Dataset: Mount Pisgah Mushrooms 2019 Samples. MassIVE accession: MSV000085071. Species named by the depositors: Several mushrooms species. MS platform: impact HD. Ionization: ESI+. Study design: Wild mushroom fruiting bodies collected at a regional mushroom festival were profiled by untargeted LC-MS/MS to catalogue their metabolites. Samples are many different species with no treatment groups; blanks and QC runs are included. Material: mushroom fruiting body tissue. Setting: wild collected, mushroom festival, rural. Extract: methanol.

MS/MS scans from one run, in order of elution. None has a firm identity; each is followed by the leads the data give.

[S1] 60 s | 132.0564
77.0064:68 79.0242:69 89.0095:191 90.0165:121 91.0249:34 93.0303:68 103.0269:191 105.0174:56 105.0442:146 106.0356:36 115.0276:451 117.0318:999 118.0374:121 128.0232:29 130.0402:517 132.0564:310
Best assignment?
Neutral losses: HCN to 105.0442. By mass alone: 105.0442 C6H5N2+.

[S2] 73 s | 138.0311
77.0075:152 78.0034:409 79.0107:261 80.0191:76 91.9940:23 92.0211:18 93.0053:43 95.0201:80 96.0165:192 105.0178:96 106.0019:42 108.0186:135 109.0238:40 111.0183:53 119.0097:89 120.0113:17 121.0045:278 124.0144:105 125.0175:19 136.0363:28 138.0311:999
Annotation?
Neutral losses: NH3 to 121.0045. By mass alone: 111.0183 C4H3N2O2+, 108.0186 C4H2N3O+.

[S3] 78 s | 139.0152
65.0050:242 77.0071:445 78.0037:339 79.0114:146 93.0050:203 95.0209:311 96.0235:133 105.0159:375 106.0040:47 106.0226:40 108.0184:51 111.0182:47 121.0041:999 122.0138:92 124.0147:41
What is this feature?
Neutral losses: H2O to 121.0041.

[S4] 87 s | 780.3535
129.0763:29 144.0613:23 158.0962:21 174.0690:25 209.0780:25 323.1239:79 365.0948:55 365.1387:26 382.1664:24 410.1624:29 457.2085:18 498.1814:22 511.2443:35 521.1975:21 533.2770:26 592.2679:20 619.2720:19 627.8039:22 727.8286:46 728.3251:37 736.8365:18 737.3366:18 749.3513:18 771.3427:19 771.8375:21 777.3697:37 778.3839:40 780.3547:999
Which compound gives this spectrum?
By mass alone: 158.0962 C11H12N+.

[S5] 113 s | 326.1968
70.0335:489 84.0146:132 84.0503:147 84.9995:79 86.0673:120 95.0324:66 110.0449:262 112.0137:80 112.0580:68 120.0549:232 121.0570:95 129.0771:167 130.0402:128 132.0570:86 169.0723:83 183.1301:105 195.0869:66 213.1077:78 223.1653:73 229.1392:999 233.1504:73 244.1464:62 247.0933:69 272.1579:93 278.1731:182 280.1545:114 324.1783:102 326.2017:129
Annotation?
Neutral losses: C2H6O to 280.1545. By mass alone: 120.0549 C6H6N3+.

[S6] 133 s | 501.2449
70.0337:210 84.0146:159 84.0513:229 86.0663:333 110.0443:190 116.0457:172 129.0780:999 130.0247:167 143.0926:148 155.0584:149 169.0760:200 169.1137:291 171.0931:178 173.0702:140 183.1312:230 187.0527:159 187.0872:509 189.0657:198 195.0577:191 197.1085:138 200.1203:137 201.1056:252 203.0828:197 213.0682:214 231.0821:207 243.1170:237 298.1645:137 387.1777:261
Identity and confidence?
Neutral losses: C8H13NO5 to 298.1645. By mass alone: 143.0926 C5H11N4O+.

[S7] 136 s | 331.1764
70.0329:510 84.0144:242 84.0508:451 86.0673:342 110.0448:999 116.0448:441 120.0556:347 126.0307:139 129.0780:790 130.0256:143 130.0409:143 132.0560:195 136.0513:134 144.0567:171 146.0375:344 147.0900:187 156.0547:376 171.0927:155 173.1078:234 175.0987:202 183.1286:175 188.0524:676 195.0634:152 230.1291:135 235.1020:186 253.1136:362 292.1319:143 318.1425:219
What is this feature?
By mass alone: 120.0556 C6H6N3+.

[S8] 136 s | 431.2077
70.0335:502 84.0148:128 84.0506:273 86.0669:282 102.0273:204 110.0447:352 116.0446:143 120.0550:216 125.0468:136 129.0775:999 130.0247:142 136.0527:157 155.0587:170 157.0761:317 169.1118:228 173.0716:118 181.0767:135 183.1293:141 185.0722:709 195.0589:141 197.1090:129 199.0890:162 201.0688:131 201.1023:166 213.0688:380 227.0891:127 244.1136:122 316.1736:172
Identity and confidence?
By mass alone: 157.0761 C10H9N2+, 120.0550 C6H6N3+.

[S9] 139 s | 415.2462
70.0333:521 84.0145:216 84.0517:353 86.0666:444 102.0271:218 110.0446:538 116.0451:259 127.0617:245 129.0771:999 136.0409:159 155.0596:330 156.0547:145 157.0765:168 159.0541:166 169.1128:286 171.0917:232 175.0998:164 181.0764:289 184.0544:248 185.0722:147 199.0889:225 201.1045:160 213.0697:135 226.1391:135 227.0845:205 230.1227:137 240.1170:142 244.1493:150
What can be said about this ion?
By mass alone: 171.0917 C11H11N2+, 157.0765 C10H9N2+.

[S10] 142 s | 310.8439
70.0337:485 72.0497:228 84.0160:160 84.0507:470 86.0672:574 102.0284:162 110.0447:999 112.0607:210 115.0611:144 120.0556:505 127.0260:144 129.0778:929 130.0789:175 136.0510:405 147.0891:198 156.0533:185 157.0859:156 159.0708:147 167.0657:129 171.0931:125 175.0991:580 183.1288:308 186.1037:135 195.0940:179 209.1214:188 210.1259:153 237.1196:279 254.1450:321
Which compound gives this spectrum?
Unknown.

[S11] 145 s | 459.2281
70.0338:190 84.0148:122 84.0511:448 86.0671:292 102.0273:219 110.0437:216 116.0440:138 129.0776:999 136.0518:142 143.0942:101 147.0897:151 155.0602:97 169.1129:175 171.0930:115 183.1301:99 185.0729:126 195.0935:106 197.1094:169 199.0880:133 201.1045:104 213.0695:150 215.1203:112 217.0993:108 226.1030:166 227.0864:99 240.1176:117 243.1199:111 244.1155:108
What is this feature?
Unknown.

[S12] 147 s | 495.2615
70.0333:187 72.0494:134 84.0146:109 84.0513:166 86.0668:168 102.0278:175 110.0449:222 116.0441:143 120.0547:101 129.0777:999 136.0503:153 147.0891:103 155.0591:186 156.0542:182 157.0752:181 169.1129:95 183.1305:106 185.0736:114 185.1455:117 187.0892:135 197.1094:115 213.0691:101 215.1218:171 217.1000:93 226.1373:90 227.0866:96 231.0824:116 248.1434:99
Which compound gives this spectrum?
By mass alone: 157.0752 C10H9N2+.

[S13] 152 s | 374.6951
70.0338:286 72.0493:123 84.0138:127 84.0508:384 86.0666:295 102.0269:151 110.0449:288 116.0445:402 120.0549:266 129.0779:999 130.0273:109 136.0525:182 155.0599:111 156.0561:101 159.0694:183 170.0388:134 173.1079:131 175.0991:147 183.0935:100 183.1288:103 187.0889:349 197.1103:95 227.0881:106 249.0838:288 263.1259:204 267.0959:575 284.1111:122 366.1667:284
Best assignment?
By mass alone: 120.0549 C6H6N3+.

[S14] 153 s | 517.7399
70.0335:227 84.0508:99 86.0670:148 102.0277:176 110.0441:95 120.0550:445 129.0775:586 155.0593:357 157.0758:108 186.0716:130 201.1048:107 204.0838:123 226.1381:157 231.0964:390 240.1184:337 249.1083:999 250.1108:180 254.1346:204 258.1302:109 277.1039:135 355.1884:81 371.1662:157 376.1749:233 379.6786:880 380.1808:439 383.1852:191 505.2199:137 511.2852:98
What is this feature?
By mass alone: 157.0758 C10H9N2+, 120.0550 C6H6N3+.

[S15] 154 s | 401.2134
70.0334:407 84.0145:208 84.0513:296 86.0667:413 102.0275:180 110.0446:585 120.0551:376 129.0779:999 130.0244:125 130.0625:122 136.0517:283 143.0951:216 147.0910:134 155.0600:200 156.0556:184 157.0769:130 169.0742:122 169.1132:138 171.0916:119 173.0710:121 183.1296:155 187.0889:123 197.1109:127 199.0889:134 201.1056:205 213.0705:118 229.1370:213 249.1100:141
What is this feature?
By mass alone: 171.0916 C11H11N2+, 156.0556 C9H6N3+, 147.0910 C9H11N2+, 120.0551 C6H6N3+.
